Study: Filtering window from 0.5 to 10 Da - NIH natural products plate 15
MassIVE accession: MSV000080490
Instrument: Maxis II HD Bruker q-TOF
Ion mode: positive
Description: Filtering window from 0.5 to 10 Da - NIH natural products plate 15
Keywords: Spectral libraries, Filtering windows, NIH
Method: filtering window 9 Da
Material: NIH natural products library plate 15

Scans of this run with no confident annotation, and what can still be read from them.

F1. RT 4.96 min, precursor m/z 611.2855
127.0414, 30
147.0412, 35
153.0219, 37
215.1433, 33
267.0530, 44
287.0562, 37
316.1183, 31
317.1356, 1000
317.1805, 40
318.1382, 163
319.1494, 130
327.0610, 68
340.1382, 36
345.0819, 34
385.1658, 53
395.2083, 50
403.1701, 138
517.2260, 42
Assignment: [2M+Na]+ of C16H22O5; probably CC(=O)CCCC=CC1CC(=O)CC1C(O)C=CC(=O)O or a near isomer. Another ion of the same compound would help confirm this.
Peaks:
317.1356 C16H22NaO5+
319.1494 C25H19+
385.1658 C22H25O6+
395.2083 C21H31O7+

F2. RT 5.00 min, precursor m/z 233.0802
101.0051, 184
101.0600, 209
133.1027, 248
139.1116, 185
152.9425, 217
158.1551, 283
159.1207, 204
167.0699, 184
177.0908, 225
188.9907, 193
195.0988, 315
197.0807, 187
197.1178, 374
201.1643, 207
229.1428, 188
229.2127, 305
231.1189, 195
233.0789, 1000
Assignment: Ion formula probably C11H14NaO4+. Another ion of the same compound would help confirm this. Some main peaks are unassigned, so the spectrum may be mixed.

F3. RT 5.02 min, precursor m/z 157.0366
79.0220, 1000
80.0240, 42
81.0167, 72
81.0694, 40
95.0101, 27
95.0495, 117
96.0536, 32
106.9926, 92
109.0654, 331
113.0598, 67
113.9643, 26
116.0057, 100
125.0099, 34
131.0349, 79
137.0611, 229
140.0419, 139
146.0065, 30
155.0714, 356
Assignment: Ion formula C4H13O2S2+; adduct and structure open. This scan alone may not settle the call. Some main peaks are unassigned, so the spectrum may be mixed.

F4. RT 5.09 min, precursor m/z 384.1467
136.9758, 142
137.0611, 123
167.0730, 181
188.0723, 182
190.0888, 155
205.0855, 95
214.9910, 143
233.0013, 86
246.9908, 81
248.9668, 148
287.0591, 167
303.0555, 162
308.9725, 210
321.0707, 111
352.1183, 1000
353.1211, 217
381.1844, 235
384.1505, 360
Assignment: [M+H]+ of C21H21NO6; probably Rhoeadine, COC1OC2c3cc4c(cc3CCN(C)C2c2ccc3c(c21)OCO3)OCO4 or a near isomer.

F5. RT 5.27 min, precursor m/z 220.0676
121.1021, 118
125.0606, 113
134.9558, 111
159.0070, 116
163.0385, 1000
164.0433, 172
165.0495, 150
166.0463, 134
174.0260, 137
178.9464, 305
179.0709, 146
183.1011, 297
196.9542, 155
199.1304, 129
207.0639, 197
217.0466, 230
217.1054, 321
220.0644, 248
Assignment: Not annotated.

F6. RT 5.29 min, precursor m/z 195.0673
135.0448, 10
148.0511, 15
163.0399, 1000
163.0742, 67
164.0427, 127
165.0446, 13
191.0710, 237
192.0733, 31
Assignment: C10H11O4+; most likely C10H10O4 as [M+H]+. No structure assigned.
Peaks:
163.0399 C9H7O3+ (CH4O lost)

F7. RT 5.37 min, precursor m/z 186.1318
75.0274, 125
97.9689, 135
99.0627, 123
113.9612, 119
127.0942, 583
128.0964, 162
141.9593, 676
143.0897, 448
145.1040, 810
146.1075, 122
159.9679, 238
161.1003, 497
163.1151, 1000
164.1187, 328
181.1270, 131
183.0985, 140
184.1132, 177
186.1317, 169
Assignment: Unassigned.

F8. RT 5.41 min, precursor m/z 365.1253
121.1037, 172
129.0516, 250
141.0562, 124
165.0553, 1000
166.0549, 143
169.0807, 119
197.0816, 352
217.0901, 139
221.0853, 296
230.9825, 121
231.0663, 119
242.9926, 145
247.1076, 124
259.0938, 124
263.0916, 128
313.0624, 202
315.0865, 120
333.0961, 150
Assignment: Mass differences fit CH4O to 333.0961.
